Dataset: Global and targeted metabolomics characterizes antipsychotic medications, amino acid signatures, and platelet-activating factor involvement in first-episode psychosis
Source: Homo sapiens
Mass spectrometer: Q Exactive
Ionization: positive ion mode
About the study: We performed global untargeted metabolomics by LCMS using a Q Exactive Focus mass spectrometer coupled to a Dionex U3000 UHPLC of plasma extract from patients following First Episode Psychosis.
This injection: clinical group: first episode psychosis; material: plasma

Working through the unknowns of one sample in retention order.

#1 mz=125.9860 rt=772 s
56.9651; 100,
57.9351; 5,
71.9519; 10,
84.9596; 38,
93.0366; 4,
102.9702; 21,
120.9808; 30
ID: Likely inorganic or metal-containing ion. Estimated probability 0.80.

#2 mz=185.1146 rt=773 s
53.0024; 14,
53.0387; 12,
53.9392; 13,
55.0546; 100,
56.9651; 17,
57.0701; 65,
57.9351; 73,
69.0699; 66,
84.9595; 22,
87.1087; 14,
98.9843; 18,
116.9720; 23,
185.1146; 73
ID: Low-mass fragments fit 57.0701 C4H9+.

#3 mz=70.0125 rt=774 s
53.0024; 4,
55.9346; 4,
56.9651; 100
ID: Likely inorganic or metal-containing ion. Estimated probability 0.80.

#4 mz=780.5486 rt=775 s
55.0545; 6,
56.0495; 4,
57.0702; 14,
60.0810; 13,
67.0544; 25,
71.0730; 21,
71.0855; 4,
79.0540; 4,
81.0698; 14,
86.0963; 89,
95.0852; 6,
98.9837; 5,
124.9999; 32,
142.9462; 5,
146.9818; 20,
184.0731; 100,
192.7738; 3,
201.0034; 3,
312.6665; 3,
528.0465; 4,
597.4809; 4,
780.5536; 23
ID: A weak lead: PC 36:5, C44H78NO8P, [M+H]+. Estimated probability 0.68.
Peaks:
- 55.0545 = C4H7+
- 57.0702 = C4H9+
- 60.0810 = C3H10N+
- 67.0544 = C5H7+
- 81.0698 = C6H9+
- 86.0963 = C5H12N+
- 95.0852 = C7H11+
- 98.9837 = H4O4P+
- 124.9999 = C2H6O4P+
- 184.0731 = C5H15NO4P+
- 780.5536 = C44H79NO8P+ (precursor)

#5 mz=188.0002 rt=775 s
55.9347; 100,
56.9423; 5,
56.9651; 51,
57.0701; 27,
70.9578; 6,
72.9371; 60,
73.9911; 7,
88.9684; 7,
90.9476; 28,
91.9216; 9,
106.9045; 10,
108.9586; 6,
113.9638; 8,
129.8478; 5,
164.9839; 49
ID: Likely inorganic or metal-containing ion. Estimated probability 0.80.

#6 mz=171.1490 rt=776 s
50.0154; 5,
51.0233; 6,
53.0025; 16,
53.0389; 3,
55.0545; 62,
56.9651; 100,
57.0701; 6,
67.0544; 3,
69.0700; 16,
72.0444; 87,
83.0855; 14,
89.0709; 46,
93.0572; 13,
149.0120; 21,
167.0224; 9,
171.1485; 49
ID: Ion C9H19N2O+, likely [M+H]+ of C9H18N2O; structure open. Estimated probability 0.93.
Possible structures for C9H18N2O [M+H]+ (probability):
- 3-Cyclohexyl-1,1-dimethylurea, CN(C)C(=O)NC1CCCCC1: 0.38
- not listed: 0.62
Peaks:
- 51.0233 = C4H3+
- 53.0025 = C3HO+
- 55.0545 = C4H7+
- 57.0701 = C4H9+
- 69.0700 = C5H9+
- 72.0444 = C3H6NO+ loss of C6H13N
- 83.0855 = C6H11+ loss of C3H8N2O
- 89.0709 = C3H9N2O+ loss of C6H10
- 93.0572 = C6H7N+•
- 171.1485 = C9H19N2O+ (precursor)

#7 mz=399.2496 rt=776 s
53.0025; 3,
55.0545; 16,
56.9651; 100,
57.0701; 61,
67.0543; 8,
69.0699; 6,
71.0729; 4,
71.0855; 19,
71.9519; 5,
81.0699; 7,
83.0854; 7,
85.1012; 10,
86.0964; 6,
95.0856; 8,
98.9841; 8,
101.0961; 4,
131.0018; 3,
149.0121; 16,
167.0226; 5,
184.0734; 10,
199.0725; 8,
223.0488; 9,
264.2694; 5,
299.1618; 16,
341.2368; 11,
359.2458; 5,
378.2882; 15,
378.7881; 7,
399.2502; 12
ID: Ion formula probably C18H40O7P+. A better scan would help confirm this. Some main peaks are unassigned, so the spectrum may be mixed.

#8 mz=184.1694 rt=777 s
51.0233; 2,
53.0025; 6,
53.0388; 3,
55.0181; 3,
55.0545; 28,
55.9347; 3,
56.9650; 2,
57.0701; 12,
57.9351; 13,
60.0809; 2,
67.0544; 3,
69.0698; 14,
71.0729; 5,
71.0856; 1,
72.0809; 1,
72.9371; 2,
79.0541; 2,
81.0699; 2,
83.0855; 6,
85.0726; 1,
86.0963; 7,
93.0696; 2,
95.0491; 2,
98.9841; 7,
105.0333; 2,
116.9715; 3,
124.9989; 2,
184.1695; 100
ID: Ion C11H22NO+, likely [M+H]+ of C11H21NO; structure open. Estimated probability 0.71.
Peaks:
- 51.0233 = C4H3+
- 53.0025 = C3HO+
- 53.0388 = C4H5+
- 55.0181 = C3H3O+
- 55.0545 = C4H7+
- 57.0701 = C4H9+
- 60.0809 = C3H10N+
- 67.0544 = C5H7+
- 69.0698 = C5H9+
- 71.0856 = C5H11+
- 72.0809 = C4H10N+
- 79.0541 = C6H7+
- 81.0699 = C6H9+
- 83.0855 = C6H11+
- 86.0963 = C5H12N+ loss of C6H10O
- 93.0696 = C7H9+ loss of C4H13NO
- 95.0491 = C6H7O+ loss of C5H15N
- 184.1695 = C11H22NO+ (precursor)

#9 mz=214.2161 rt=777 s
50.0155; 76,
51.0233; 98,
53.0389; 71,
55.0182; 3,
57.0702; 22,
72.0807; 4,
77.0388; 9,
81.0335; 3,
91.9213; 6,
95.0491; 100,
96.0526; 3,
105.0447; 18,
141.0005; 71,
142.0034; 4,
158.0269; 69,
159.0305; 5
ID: Ion formula probably C13H28NO+.

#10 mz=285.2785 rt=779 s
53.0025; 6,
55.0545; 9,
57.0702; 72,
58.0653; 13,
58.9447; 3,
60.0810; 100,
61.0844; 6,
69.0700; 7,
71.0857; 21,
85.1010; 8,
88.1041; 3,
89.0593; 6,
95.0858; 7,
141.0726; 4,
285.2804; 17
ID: Composition C18H37O2+; not identified further.

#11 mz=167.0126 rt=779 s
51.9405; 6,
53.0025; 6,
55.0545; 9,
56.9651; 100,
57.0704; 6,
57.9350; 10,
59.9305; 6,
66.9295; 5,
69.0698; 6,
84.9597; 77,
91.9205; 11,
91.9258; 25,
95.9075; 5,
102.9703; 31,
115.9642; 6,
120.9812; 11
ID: Likely inorganic or metal-containing ion. Estimated probability 0.80.

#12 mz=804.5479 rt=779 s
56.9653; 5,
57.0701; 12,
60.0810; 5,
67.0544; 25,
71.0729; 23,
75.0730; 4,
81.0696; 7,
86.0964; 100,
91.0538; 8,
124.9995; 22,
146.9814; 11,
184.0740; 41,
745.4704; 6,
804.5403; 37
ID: Low-mass fragments fit 91.0538 C7H7+, 86.0964 C5H12N+, 81.0696 C6H9+, 67.0544 C5H7+, 60.0810 C3H10N+, 57.0701 C4H9+.

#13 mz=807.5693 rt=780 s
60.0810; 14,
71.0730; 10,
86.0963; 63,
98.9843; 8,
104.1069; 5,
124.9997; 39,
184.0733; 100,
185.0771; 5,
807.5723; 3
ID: Probably PC 38:6, C46H80NO8P, as [M+H]+. What was isolated is the M+1 isotope of that ion. Estimated probability 0.74.

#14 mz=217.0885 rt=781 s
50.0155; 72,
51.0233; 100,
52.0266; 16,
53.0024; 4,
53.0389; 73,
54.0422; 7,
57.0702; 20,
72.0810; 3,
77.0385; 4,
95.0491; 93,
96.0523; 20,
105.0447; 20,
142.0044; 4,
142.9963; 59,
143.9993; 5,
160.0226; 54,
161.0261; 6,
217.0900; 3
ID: Low-mass fragments fit 95.0491 C6H7O+, 57.0702 C4H9+, 53.0389 C4H5+, 51.0233 C4H3+. Ranked ion formulas (unconfirmed): C10H17O3S+ (54% of fragment height).

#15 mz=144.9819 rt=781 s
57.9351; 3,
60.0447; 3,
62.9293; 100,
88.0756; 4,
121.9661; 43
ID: Likely inorganic or metal-containing ion. Estimated probability 0.80.

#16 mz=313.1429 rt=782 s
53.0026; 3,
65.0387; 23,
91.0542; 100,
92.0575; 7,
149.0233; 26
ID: [M+H]+ of C19H20O4; probably Benzyl butyl phthalate, CCCCOC(=O)c1ccccc1C(=O)OCc1ccccc1 or a near isomer. Class: Benzene and substituted derivatives. Estimated probability 0.83.
Possible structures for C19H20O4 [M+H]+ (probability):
- Benzyl butyl phthalate, CCCCOC(=O)c1ccccc1C(=O)OCc1ccccc1: 0.83
- not listed: 0.17
Peaks:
- 65.0387 = C5H5+
- 91.0542 = C7H7+
- 149.0233 = C8H5O3+
